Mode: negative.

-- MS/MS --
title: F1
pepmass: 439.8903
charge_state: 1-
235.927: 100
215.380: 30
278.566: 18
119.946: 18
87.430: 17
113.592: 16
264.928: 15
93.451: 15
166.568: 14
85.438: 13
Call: Likely inorganic or metal-containing ion. This scan alone may not settle the call. Estimated probability 0.78. It comes off at 19.2 min. Energy setting: 25.

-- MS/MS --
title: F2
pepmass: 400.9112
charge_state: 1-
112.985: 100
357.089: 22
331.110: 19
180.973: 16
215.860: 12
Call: Likely inorganic or metal-containing ion. Estimated probability 0.80. It comes off at 19.2 min. Energy setting: 25.

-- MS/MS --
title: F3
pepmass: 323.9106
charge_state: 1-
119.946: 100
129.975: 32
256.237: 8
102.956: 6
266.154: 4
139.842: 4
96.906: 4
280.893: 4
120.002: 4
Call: Likely inorganic or metal-containing ion. Estimated probability 0.80. It comes off at 19.2 min. Energy setting: 25.

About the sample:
Species: Homo sapiens
Acquired on: ABI Sciex 6600 TripleTOF
Study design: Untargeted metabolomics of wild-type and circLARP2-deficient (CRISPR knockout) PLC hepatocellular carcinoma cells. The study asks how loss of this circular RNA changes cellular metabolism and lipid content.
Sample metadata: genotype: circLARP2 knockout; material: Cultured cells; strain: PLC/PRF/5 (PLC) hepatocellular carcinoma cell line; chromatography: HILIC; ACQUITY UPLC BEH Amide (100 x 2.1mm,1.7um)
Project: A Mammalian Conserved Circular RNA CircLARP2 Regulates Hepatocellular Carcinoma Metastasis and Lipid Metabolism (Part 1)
